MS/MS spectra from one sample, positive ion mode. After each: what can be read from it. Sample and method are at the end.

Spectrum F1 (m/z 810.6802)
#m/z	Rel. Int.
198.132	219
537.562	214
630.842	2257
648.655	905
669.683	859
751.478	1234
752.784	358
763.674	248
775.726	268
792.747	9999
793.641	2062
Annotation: Best ion formula, uncertain: C48H92NO8+. This scan alone may not settle the call. Some main peaks are unassigned, so the spectrum may be mixed. Retention time: 1416 s.

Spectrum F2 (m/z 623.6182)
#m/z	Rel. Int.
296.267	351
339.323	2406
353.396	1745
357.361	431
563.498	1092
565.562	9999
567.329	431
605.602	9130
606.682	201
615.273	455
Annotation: Reads as inorganic or metal-containing ion. Confidence 0.80. Retention time: 1365 s.

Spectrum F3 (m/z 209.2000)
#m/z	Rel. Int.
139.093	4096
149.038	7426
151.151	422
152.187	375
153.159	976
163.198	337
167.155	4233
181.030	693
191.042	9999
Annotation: Best ion formula, uncertain: C13H25N2+. This scan alone may not settle the call. Some main peaks are unassigned, so the spectrum may be mixed. Retention time: 1369 s.

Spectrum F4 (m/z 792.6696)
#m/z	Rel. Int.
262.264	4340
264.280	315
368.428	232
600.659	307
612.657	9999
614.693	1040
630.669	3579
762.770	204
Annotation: Likely the lipid HexCer 42:2;O2 (C48H91NO8, [M+H-H2O]+). Confidence 0.75. Retention time: 1417 s.

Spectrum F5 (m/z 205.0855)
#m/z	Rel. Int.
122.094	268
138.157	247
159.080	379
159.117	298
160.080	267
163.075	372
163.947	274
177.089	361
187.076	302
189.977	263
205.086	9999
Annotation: Ion formula C12H13O3+; adduct and structure open. Retention time: 1423 s.

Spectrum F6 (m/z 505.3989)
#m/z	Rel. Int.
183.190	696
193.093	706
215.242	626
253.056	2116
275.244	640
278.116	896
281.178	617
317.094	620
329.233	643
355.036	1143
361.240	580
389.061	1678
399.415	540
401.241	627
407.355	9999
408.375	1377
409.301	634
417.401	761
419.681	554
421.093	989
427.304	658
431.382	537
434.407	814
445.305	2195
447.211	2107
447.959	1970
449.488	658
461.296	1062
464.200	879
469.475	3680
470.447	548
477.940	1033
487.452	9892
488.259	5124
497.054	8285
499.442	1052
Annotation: Best ion formula, uncertain: C30H53N2O4+. This scan alone may not settle the call. Retention time: 1374 s.

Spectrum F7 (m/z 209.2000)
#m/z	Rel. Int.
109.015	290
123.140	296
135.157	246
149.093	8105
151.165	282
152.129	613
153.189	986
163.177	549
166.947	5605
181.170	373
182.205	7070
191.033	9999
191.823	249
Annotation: Best ion formula, uncertain: C13H25N2+. This scan alone may not settle the call. Some main peaks are unassigned, so the spectrum may be mixed. Retention time: 1393 s.

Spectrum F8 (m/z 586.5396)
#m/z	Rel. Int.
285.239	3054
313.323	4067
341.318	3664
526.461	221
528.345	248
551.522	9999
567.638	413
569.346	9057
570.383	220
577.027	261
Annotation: Ion formula C35H72NO5+; adduct and structure open. This scan alone may not settle the call. Some main peaks are unassigned, so the spectrum may be mixed. Retention time: 1388 s.

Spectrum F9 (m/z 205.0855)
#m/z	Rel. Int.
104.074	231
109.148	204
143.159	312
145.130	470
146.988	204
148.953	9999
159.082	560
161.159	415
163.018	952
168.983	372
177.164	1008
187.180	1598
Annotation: Ion formula C12H13O3+; adduct and structure open. This scan alone may not settle the call. Some main peaks are unassigned, so the spectrum may be mixed. Retention time: 1378 s.

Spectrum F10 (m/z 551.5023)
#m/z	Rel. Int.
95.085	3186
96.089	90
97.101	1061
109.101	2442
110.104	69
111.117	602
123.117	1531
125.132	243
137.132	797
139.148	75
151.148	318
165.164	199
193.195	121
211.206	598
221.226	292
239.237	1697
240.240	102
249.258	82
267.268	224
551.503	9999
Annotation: Ion formula C35H67O4+; adduct and structure open. Class: Glycerolipids. Confidence 1.00. Retention time: 1383 s.
Peak assignments: 95.085 C7H11+; 97.101 C7H13+; 109.101 C8H13+; 111.117 C8H15+; 123.117 C9H15+; 125.132 C9H17+; 137.132 C10H17+; 151.148 C11H19+; 165.164 C12H21+; 211.206 C14H27O+; 221.226 C16H29+; 239.237 C16H31O+; 267.268 C18H35O+; 551.503 precursor

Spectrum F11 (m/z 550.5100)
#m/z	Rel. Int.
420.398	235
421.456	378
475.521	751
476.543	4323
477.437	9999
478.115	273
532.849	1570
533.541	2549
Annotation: Best ion formula, uncertain: C35H66NO3+. The selected precursor is its M+2 isotope peak. Retention time: 1397 s.

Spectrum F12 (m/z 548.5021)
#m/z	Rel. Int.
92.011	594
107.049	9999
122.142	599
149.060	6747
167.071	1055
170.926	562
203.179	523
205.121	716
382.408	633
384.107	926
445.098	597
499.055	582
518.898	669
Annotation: Likely Irganox 1076, CCCCCCCCCCCCCCCCCCOC(=O)CCc1cc(C(C)(C)C)c(O)c(C(C)(C)C)c1 or a close isomer (C35H62O3, [M+NH4]+). Confidence 0.81. Retention time: 1405 s.
Peak assignments: 107.049 C7H7O+; 149.060 C9H9O2+; 167.071 C9H11O3+; 203.179 C15H23+; 205.121 C13H17O2+; 382.408 C25H52NO+ loss of C10H14O2
Ranked candidates for C35H62O3 [M+NH4]+: Irganox 1076, CCCCCCCCCCCCCCCCCCOC(=O)CCc1cc(C(C)(C)C)c(O)c(C(C)(C)C)c1, p=29%; hexacosyl 3-(4-hydroxyphenyl)propanoate, CCCCCCCCCCCCCCCCCCCCCCCCCCOC(=O)CCc1ccc(O)cc1, p=23%; not listed, p=48%

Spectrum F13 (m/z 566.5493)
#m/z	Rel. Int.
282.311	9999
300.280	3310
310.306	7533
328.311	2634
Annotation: Best ion formula, uncertain: C36H72NO3+. Some main peaks are unassigned, so the spectrum may be mixed. Retention time: 1400 s.

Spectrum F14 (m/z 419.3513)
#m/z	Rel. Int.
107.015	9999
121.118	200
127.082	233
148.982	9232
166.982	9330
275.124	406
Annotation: Best ion formula, uncertain: C27H47O3+. This scan alone may not settle the call. Some main peaks are unassigned, so the spectrum may be mixed. Retention time: 1395 s.

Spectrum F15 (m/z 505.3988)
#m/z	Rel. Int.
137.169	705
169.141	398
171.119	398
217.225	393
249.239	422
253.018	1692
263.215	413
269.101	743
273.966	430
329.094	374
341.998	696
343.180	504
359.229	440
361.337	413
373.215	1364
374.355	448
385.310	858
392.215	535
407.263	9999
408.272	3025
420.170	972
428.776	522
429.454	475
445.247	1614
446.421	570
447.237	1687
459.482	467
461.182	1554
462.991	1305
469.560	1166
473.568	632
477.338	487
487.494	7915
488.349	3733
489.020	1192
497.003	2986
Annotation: Best ion formula, uncertain: C30H53N2O4+. This scan alone may not settle the call. Some main peaks are unassigned, so the spectrum may be mixed. Retention time: 1419 s.

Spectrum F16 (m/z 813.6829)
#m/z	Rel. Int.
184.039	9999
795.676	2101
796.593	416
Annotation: Likely the lipid SM 42:2;O2 (C47H93N2O6P, [M+H]+). This scan alone may not settle the call. Confidence 0.82. Retention time: 1389 s.
Peak assignments: 184.039 C11H6NO2+; 795.676 C47H92N2O5P+ loss of H2O

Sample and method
Species: Homo sapiens
Acquired on: LTQ Velos ETD
Method: LC-MS/MS lipidomics, positive mode
Material: cerebrospinal fluid
Clinical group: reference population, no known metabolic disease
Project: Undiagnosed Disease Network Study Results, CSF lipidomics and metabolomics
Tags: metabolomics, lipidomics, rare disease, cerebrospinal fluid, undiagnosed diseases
